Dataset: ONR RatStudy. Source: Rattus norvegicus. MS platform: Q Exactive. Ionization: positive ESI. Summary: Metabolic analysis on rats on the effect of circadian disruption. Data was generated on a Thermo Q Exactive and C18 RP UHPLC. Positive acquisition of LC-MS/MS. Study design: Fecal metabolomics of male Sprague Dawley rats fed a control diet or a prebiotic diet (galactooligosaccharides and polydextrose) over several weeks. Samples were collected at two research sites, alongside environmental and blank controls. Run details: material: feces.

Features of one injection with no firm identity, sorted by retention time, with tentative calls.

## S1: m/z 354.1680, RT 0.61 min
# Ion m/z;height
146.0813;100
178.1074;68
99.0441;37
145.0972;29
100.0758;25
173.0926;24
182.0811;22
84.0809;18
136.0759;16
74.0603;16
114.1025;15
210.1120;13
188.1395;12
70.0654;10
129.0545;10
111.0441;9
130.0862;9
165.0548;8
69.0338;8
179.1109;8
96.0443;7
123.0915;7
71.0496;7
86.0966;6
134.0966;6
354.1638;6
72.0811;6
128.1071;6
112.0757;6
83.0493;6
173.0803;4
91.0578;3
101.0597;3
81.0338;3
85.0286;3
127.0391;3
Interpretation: Ion formula probably C16H24N3O6+. A better scan would help confirm this. (p = 0.60).
Structure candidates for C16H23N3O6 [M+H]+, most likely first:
Thr-Ala-Tyr, CC(NC(=O)C(N)C(C)O)C(=O)NC(Cc1ccc(O)cc1)C(=O)O: 0.06
Ala-Thr-Tyr, CC(N)C(=O)NC(C(=O)NC(Cc1ccc(O)cc1)C(=O)O)C(C)O: 0.06
none of these: 0.88

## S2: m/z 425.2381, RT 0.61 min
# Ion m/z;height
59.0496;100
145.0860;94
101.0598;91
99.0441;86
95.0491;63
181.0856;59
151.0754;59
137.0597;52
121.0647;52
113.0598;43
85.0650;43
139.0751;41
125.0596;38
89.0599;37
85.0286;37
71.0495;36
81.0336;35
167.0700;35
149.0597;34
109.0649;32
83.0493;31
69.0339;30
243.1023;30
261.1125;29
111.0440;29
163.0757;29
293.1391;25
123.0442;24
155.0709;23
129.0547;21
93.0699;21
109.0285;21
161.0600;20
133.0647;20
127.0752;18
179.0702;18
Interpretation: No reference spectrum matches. Formula candidates: C19H37O10+, score 0.50. If right, neutral C19H36O10, [M+H]+. Assuming C19H37O10+: assigned ions: 145.0860 C7H13O3+, 101.0598 C5H9O2+, 99.0441 C5H7O2+, 59.0496 C3H7O+.

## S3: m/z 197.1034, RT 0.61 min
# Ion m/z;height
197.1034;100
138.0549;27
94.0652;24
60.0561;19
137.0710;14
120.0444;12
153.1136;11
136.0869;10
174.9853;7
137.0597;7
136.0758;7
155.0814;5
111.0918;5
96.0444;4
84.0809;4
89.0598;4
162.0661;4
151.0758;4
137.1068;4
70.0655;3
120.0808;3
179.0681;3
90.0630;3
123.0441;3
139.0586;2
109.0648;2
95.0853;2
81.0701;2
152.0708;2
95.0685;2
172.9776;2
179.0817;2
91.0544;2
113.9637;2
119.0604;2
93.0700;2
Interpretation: Main product ions: 153.1136 C7H13N4+, 138.0549 C7H8NO2+, 137.0710 C7H9N2O+, 136.0869 C7H10N3+, 120.0444 C7H6NO+, 94.0652 C6H8N+. Ion formula probably C8H13N4O2+. (p = 0.75)

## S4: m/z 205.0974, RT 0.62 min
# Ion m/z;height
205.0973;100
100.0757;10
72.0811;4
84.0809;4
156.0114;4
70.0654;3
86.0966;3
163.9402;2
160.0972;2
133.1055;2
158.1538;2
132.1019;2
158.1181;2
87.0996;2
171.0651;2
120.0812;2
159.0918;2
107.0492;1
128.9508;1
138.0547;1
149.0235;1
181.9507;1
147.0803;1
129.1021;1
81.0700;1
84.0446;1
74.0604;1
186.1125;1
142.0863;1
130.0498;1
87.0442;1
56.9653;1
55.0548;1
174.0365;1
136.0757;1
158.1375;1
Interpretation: Ion C11H13N2O2+, likely [M+H]+ of C11H12N2O2; structure open.

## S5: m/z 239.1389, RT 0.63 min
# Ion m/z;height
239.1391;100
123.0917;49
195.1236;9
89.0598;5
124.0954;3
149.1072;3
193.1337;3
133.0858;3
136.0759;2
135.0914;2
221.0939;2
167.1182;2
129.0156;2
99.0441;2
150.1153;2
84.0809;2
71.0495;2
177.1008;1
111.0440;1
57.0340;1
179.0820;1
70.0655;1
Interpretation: Ion C12H19N2O3+, likely [M+H]+ of C12H18N2O3; structure open. (p = 0.70)

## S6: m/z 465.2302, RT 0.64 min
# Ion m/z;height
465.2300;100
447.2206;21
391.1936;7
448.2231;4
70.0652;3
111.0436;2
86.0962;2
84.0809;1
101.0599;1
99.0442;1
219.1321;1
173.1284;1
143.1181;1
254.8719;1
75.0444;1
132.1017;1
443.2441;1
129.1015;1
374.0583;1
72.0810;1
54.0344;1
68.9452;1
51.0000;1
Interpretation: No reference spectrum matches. No confident formula. Precursor loses H2O to 447.2206. By mass alone: 86.0962 C5H12N+, 84.0809 C5H10N+, 70.0652 C4H8N+.

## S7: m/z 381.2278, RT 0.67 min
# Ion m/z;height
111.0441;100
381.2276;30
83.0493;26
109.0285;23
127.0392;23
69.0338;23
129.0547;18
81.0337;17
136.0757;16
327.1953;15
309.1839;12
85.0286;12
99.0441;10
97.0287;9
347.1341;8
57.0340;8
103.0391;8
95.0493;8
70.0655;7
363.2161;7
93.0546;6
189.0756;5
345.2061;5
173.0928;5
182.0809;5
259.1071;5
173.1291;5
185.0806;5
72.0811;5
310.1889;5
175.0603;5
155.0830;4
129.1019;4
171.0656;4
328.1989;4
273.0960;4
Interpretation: Ion formula probably C21H33O6+. (p = 0.73)

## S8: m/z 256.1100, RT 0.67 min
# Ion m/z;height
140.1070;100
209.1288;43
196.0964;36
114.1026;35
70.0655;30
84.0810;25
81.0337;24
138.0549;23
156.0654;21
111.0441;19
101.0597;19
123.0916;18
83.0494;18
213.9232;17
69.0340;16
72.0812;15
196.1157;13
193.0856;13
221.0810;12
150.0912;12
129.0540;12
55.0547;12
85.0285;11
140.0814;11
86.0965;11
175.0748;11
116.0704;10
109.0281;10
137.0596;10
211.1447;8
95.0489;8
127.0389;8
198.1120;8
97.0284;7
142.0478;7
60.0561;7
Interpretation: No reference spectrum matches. No confident formula. By mass alone: 123.0916 C7H11N2+, 86.0965 C5H12N+, 85.0285 C4H5O2+, 84.0810 C5H10N+, 72.0812 C4H10N+, 70.0655 C4H8N+, 69.0340 C4H5O+, 55.0547 C4H7+. Possible markers: 84.0810 (lysine or pipecolate immonium), 70.0655 (proline immonium).

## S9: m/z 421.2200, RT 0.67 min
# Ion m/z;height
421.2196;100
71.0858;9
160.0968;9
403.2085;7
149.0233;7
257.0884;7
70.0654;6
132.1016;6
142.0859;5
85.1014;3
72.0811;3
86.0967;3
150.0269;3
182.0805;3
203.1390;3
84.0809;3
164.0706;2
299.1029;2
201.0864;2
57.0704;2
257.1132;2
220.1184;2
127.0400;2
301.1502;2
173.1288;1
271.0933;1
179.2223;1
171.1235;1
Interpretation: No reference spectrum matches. Formula candidates: C18H33N2O9+, score 0.09. Precursor loses H2O to 403.2085. By mass alone: 86.0967 C5H12N+, 85.1014 C6H13+, 84.0809 C5H10N+, 72.0811 C4H10N+, 71.0858 C5H11+, 70.0654 C4H8N+, 57.0704 C4H9+. Possible markers: 86.0967 (leucine or isoleucine immonium), 84.0809 (lysine or pipecolate immonium), 70.0654 (proline immonium).

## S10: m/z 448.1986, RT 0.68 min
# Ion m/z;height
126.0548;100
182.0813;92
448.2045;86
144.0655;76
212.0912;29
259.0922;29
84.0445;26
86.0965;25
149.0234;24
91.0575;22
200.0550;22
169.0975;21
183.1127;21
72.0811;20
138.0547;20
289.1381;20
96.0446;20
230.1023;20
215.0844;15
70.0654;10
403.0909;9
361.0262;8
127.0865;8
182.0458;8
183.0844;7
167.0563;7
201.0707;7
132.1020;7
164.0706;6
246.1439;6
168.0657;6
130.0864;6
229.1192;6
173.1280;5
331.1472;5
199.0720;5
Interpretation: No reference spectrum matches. No confident formula. By mass alone: 144.0655 C6H10NO3+, 86.0965 C5H12N+, 84.0445 C4H6NO+, 72.0811 C4H10N+, 70.0654 C4H8N+. Possible markers: 86.0965 (leucine or isoleucine immonium), 84.0445 (glutamate or glutamine fragment).

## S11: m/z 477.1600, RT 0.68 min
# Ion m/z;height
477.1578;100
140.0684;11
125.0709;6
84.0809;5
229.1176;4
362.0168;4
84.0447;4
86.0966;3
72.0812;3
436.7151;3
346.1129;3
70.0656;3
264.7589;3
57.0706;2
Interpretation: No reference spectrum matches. No confident formula. By mass alone: 86.0966 C5H12N+, 84.0809 C5H10N+, 84.0447 C4H6NO+, 72.0812 C4H10N+, 70.0656 C4H8N+, 57.0706 C4H9+. Possible markers: 86.0966 (leucine or isoleucine immonium), 84.0809 (lysine or pipecolate immonium), 84.0447 (glutamate or glutamine fragment).

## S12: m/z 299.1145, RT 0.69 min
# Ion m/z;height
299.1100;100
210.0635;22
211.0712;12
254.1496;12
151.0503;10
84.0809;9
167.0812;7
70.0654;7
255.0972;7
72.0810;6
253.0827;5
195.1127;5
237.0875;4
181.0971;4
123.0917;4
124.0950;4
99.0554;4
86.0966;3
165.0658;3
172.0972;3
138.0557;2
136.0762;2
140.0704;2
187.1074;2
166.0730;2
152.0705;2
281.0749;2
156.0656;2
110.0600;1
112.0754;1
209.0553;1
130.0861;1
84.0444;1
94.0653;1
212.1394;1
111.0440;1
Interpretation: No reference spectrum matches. No confident formula. By mass alone: 138.0557 C7H8NO2+, 136.0762 C8H10NO+, 123.0917 C7H11N2+, 99.0554 C4H7N2O+, 86.0966 C5H12N+, 84.0809 C5H10N+, 72.0810 C4H10N+, 70.0654 C4H8N+. Possible markers: 84.0809 (lysine or pipecolate immonium), 70.0654 (proline immonium).

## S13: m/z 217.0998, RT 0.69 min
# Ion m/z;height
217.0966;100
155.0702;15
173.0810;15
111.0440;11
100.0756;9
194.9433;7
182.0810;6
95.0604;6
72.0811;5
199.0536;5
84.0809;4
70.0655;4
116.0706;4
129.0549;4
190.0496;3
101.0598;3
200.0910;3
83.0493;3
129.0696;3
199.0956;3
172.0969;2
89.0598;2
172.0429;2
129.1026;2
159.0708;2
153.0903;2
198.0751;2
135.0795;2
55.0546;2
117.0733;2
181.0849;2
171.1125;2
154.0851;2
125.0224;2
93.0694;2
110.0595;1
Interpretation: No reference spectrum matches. No confident formula. Precursor loses C2H7N to 172.0429. By mass alone: 129.0696 C10H9+, 116.0706 C5H10NO2+, 95.0604 C5H7N2+, 89.0598 C4H9O2+, 84.0809 C5H10N+, 72.0811 C4H10N+, 70.0655 C4H8N+, 55.0546 C4H7+. Possible markers: 89.0598 (polyethylene glycol unit), 84.0809 (lysine or pipecolate immonium), 70.0655 (proline immonium).

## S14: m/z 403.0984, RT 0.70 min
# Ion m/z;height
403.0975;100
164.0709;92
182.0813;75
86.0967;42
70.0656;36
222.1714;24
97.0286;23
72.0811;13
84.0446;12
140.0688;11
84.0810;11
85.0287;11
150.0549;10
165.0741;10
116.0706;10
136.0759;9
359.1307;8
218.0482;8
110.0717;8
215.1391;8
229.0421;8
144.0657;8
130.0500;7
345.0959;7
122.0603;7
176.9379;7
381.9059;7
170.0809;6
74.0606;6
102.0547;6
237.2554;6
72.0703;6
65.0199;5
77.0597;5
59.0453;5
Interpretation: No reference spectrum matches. Formula candidates: C12H21N4NaO8P+, score 0.33; C16H23N2O6S2+, score 0.12. By mass alone: 144.0657 C6H10NO3+, 116.0706 C5H10NO2+, 86.0967 C5H12N+, 85.0287 C4H5O2+, 84.0810 C5H10N+, 84.0446 C4H6NO+, 72.0811 C4H10N+, 70.0656 C4H8N+. Possible markers: 86.0967 (leucine or isoleucine immonium), 70.0656 (proline immonium).

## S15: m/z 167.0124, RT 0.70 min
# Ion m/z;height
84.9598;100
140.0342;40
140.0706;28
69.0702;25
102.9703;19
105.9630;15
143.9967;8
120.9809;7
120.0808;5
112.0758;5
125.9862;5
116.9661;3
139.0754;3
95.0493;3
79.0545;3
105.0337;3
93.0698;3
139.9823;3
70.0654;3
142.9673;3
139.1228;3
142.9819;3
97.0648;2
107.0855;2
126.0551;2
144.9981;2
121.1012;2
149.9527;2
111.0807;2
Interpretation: Likely inorganic or metal-containing ion. A better scan would help confirm this. (p = 0.71)

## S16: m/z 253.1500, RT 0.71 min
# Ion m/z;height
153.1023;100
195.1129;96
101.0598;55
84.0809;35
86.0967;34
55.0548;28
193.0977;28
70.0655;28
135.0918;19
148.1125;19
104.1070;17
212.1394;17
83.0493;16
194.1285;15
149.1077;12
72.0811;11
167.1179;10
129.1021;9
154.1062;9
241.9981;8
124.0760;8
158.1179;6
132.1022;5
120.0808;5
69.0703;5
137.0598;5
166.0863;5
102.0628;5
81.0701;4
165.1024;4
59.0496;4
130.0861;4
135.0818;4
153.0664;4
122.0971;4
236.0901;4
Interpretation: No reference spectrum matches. No confident formula. By mass alone: 148.1125 C10H14N+, 120.0808 C8H10N+, 86.0967 C5H12N+, 84.0809 C5H10N+, 72.0811 C4H10N+, 70.0655 C4H8N+. Possible markers: 86.0967 (leucine or isoleucine immonium), 84.0809 (lysine or pipecolate immonium), 70.0655 (proline immonium).
